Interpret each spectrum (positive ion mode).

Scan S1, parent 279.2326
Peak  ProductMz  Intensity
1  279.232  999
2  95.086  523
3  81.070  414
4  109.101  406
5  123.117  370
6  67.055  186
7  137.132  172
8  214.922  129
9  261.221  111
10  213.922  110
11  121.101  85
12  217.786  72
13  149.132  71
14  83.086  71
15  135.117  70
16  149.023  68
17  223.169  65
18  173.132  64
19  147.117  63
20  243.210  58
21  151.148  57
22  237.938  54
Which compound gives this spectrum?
Probably FA 18:3, C18H30O2, as [M+H]+. Elutes at 14.7 min.
Annotated peaks: 67.055: C5H7+ | 81.070: C6H9+ (loss of C12H22O2) | 83.086: C6H11+ (loss of C12H20O2) | 95.086: C7H11+ (loss of C11H20O2) | 109.101: C8H13+ (loss of C10H18O2) | 121.101: C9H13+ (loss of C9H18O2) | 123.117: C9H15+ (loss of C9H16O2) | 135.117: C10H15+ (loss of C8H16O2) | 137.132: C10H17+ (loss of C8H14O2) | 147.117: C11H15+ (loss of C7H16O2) | 149.132: C11H17+ (loss of C7H14O2) | 151.148: C11H19+ (loss of C7H12O2) | 223.169: C14H23O2+ (loss of C4H8) | 243.210: C18H27+ (loss of 2 H2O) | 261.221: C18H29O+ (loss of H2O) | 279.232: precursor

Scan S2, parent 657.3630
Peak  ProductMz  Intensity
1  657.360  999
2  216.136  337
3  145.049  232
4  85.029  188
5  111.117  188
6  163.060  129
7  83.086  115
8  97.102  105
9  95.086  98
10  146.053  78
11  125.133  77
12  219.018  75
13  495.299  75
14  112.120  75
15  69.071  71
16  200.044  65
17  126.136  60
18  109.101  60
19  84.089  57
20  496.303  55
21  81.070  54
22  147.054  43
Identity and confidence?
Small ions: 125.133 C9H17+, 111.117 C8H15+, 109.101 C8H13+, 97.102 C7H13+, 95.086 C7H11+, 85.029 C4H5O2+, 83.086 C6H11+, 81.070 C6H9+, 69.071 C5H9+. No formula scored well. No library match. Elutes at 14.8 min.

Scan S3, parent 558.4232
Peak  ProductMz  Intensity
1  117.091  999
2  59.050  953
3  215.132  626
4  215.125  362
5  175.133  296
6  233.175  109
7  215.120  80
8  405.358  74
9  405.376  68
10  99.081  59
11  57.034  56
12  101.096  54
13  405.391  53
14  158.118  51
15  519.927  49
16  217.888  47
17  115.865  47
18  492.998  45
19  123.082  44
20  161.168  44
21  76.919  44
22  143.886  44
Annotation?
Ion formula probably C27H60NO10+. Elutes at 14.8 min.
Annotated peaks: 57.034: C3H5O+ | 59.050: C3H7O+ | 99.081: C6H11O+ | 101.096: C6H13O+ | 117.091: C6H13O2+ | 158.118: C8H16NO2+ | 175.133: C9H19O3+ | 215.132: C14H17NO+• | 233.175: C12H25O4+ | 405.358: C23H49O5+ (loss of C4H11NO5)

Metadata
Organism or sample type: Euploea core
Acquired on: Q Exactive
Study design: Untargeted metabolomics of a gut segment (midgut, MG1) from the butterfly Euploea core.
Data set: Euploeacore ECMG1gutsegment untargeted mzxml
